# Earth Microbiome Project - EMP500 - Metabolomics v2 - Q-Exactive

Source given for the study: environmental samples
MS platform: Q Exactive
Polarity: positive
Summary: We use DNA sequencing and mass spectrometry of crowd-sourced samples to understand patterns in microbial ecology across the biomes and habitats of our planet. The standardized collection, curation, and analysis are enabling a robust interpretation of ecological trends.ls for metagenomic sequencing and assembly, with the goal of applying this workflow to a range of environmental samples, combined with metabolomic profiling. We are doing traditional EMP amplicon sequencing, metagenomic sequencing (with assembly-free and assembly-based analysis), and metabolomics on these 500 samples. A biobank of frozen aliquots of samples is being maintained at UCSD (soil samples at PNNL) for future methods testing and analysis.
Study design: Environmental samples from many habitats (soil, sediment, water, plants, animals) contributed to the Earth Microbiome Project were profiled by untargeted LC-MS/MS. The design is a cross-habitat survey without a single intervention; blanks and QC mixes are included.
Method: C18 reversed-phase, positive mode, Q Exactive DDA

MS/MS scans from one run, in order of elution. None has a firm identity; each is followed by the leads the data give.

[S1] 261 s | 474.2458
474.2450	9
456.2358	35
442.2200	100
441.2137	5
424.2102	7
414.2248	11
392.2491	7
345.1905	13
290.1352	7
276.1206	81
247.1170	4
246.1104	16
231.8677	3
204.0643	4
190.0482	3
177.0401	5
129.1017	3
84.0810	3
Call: Ion C24H37NNaO7+, likely [M+Na]+ of C24H37NO7; structure open.
Peaks: m/z 177.0401 C6H9O6+; m/z 246.1104 C12H17NNaO3+; m/z 276.1206 C13H19NNaO4+; m/z 290.1352 C14H21NNaO4+; m/z 345.1905 C17H29O7+; m/z 414.2248 C22H33NNaO5+ (C2H4O2 lost); m/z 442.2200 C23H33NNaO6+ (CH4O lost); m/z 456.2358 C24H35NNaO6+ (H2O lost); m/z 474.2450 C24H37NNaO7+ (precursor)

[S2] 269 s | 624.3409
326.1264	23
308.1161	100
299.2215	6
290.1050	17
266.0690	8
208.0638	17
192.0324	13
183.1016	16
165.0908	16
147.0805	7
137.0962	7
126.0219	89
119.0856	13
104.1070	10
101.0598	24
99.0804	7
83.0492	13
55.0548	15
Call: Low-mass fragments fit 137.0962 C9H13O+, 119.0856 C9H11+, 104.1070 C5H14NO+, 101.0598 C5H9O2+, 99.0804 C6H11O+, 83.0492 C5H7O+, 55.0548 C4H7+.

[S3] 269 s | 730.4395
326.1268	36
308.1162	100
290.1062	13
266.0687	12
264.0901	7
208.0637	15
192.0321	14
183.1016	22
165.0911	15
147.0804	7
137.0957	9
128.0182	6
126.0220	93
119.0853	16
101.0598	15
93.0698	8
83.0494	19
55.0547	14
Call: Low-mass fragments fit 137.0957 C9H13O+, 119.0853 C9H11+, 101.0598 C5H9O2+, 93.0698 C7H9+, 83.0494 C5H7O+, 55.0547 C4H7+.

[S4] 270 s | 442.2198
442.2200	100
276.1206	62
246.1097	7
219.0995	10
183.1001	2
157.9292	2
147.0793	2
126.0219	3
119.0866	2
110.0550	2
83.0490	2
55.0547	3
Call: Best ion formula, uncertain: C23H33NNaO6+. This ion alone may not settle the call.
Peaks: m/z 55.0547 C4H7+; m/z 83.0490 C5H7O+; m/z 219.0995 C11H16NaO3+; m/z 246.1097 C12H17NNaO3+; m/z 276.1206 C13H19NNaO4+; m/z 442.2200 C23H33NNaO6+ (precursor)

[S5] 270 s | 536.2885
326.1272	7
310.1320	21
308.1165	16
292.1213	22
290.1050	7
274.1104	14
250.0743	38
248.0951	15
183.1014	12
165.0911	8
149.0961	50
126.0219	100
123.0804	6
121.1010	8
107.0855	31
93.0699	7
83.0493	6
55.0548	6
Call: Best ion formula, uncertain: C25H46NO9S+.
Peaks: m/z 55.0548 C4H7+; m/z 83.0493 C5H7O+; m/z 93.0699 C7H9+; m/z 107.0855 C8H11+; m/z 123.0804 C8H11O+; m/z 126.0219 C2H8NO3S+; m/z 149.0961 C10H13O+; m/z 165.0911 C10H13O2+; m/z 183.1014 C10H15O3+; m/z 248.0951 C10H18NO4S+; m/z 250.0743 C9H16NO5S+; m/z 274.1104 C12H20NO4S+; m/z 290.1050 C12H20NO5S+; m/z 292.1213 C12H22NO5S+; m/z 308.1165 C12H22NO6S+; m/z 310.1320 C12H24NO6S+; m/z 326.1272 C12H24NO7S+

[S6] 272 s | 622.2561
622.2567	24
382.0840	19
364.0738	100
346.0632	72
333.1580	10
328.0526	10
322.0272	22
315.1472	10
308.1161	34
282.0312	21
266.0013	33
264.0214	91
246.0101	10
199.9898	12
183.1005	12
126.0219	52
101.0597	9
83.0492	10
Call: Low-mass fragments fit 101.0597 C5H9O2+, 83.0492 C5H7O+.

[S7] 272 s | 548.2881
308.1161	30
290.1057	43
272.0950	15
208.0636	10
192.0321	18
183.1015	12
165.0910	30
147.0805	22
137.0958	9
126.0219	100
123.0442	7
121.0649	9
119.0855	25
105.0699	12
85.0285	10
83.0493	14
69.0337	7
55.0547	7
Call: Ranked ion formulas (unconfirmed): C26H46NO9S+ (100% of fragment height). If right, neutral C26H45NO9S, [M+H]+. Assuming C26H46NO9S+: fragments: 308.1161 C12H22NO6S+, 290.1057 C12H20NO5S+, 272.0950 C12H18NO4S+, 208.0636 C7H14NO4S+, 192.0321 C6H10NO4S+, 183.1015 C10H15O3+, 165.0910 C10H13O2+, 147.0805 C10H11O+, 137.0958 C9H13O+, 126.0219 C2H8NO3S+, 123.0442 C7H7O2+, 121.0649 C8H9O+, 119.0855 C9H11+, 105.0699 C8H9+, 85.0285 C4H5O2+, 83.0493 C5H7O+, 69.0337 C4H5O+, 55.0547 C4H7+.

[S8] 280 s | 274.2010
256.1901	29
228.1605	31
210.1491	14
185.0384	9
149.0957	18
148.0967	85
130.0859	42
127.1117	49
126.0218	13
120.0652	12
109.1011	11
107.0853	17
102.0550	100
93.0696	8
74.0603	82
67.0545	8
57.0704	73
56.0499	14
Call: [M+H]+ of C14H27NO4; probably Decanoylhomoserine, CCCCCCCCCC(=O)NC(CCO)C(=O)O or a near isomer. Likely class: Carboxylic acids and derivatives.
Peaks: m/z 56.0499 C3H6N+; m/z 57.0704 C4H9+; m/z 67.0545 C5H7+; m/z 74.0603 C3H8NO+; m/z 93.0696 C7H9+; m/z 102.0550 C4H8NO2+; m/z 107.0853 C8H11+; m/z 109.1011 C8H13+; m/z 120.0652 C4H10NO3+; m/z 127.1117 C8H15O+; m/z 130.0859 C6H12NO2+; m/z 148.0967 C6H14NO3+; m/z 149.0957 C10H13O+; m/z 210.1491 C12H20NO2+ (C2H8O2 lost); m/z 256.1901 C14H26NO3+ (H2O lost)
